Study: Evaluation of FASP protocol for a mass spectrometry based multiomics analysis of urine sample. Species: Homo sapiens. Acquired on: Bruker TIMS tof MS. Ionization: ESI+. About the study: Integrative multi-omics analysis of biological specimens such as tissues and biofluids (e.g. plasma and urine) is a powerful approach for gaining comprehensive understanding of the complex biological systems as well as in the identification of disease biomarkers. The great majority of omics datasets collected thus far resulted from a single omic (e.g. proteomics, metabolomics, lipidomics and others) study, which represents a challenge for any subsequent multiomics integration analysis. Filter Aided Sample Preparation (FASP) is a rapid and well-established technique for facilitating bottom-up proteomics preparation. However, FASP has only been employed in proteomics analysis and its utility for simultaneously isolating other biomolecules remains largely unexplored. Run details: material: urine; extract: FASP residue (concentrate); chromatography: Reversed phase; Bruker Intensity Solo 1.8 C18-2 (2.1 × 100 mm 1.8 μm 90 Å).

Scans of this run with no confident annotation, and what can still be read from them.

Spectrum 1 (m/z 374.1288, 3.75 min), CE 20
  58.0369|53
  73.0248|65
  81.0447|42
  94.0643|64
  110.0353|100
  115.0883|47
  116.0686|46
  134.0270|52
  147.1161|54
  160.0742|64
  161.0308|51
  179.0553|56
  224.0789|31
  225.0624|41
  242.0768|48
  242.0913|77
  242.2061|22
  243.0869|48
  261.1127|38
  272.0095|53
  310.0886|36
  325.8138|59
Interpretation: Fragments with one fitting formula: 147.1161 C11H15+, 94.0643 C6H8N+, 81.0447 C4H5N2+.

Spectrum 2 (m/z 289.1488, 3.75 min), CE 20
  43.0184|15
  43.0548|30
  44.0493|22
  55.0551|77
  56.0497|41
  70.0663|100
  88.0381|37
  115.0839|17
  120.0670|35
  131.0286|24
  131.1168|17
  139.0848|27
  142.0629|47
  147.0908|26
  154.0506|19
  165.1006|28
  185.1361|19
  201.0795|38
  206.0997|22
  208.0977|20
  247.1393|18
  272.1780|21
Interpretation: Losses from the precursor: C2H2O to 247.1393. Fragments with one fitting formula: 147.0908 C9H11N2+, 56.0497 C3H6N+, 44.0493 C2H6N+.

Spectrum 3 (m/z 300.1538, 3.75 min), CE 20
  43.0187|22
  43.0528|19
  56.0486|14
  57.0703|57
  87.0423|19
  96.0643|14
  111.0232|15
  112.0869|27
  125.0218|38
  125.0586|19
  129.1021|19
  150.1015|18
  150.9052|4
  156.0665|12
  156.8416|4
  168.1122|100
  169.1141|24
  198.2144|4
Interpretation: C13H22N3O5+; most likely C13H21N3O5 as [M+H]+. No structure assigned. A better scan would help confirm this.
Peak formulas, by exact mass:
56.0486 = C3H6N+
57.0703 = C4H9+
112.0869 = C5H10N3+
125.0218 = C4H3N3O2+•
125.0586 = C7H9O2+
129.1021 = C6H13N2O+
150.1015 = C8H12N3+
168.1122 = C8H14N3O+
Structure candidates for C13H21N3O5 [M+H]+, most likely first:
CCC(=O)NCCc1cn(C2OC(CO)C(O)C2O)cn1, p=0.30
other, p=0.70

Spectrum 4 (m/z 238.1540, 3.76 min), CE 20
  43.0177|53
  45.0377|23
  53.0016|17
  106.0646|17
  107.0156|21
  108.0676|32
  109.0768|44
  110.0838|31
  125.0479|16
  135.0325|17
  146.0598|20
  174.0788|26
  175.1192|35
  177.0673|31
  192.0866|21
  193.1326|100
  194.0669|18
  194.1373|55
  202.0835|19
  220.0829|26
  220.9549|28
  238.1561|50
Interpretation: Ion formula probably C12H20N3O2+. A better scan would help confirm this.

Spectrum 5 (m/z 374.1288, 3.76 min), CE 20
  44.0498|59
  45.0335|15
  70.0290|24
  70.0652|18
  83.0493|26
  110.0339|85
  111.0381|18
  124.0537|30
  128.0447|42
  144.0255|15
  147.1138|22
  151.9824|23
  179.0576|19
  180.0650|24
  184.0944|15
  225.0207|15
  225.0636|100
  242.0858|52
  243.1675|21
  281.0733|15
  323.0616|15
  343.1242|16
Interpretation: Candidate ion formulas, none certain: C13H20N5O8+ (score 0.53, explains 75%). The first would be C13H19N5O8 as [M+H]+. Assuming C13H20N5O8+: fragments: 242.0858 C7H16NO8+, 180.0650 C9H10NO3+, 151.9824 C2H2NO7+, 128.0447 C4H6N3O2+, 110.0339 C4H4N3O+, 83.0493 C5H7O+, 70.0652 C4H8N+, 70.0290 C3H4NO+, 45.0335 C2H5O+, 44.0498 C2H6N+.

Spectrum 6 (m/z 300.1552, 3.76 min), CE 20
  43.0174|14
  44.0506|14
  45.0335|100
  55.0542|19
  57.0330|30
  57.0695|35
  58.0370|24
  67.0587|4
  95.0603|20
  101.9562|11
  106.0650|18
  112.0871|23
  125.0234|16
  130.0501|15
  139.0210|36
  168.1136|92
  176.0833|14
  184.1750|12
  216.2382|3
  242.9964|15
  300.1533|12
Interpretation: C13H22N3O5+; most likely C13H21N3O5 as [M+H]+. No structure assigned. A better scan would help confirm this.
Peak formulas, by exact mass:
43.0174 = C2H3O+
45.0335 = C2H5O+
55.0542 = C4H7+
57.0330 = C3H5O+
57.0695 = C4H9+
95.0603 = C5H7N2+
106.0650 = C7H8N+
112.0871 = C5H10N3+
125.0234 = C6H5O3+
130.0501 = C5H8NO3+
176.0833 = C11H12O2+•
300.1533 = precursor
Structure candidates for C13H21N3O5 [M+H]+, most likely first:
CCC(=O)NCCc1cn(C2OC(CO)C(O)C2O)cn1, p=0.30
other, p=0.70

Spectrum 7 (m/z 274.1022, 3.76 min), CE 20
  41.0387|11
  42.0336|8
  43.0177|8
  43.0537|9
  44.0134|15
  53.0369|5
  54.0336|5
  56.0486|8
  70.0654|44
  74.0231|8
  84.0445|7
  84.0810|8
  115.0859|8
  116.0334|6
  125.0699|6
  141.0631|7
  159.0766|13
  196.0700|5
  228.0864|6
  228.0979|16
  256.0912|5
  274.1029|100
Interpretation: Ion formula probably C10H16N3O6+.
Peak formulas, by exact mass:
41.0387 = C3H5+
42.0336 = C2H4N+
43.0177 = C2H3O+
43.0537 = C3H7+
44.0134 = CH2NO+
54.0336 = C3H4N+
56.0486 = C3H6N+
70.0654 = C4H8N+
74.0231 = C2H4NO2+
84.0445 = C4H6NO+
84.0810 = C5H10N+
115.0859 = C5H11N2O+
116.0334 = C4H6NO3+
125.0699 = C6H9N2O+
159.0766 = C6H11N2O3+
196.0700 = C8H10N3O3+
228.0979 = C9H14N3O4+
256.0912 = C10H14N3O5+
274.1029 = precursor

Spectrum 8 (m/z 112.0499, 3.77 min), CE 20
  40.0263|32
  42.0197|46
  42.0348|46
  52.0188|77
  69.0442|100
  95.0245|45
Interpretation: C4H6N3O+; most likely C4H5N3O as [M+H]+. No structure assigned. A better scan would help confirm this.
Peak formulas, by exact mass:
52.0188 = C3H2N+
69.0442 = C3H5N2+
95.0245 = C4H3N2O+
Structure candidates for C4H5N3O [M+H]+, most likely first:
Cytosine, N=c1ccnc(O)[nH]1, p=0.38
1,3-dihydro-1,3,5-triazepin-2-one, O=C1NC=CN=CN1, p=0.05
4-methanimidoyl-1,3-dihydroimidazol-2-one, N=Cc1c[nH]c(=O)[nH]1, p=0.04
other, p=0.53
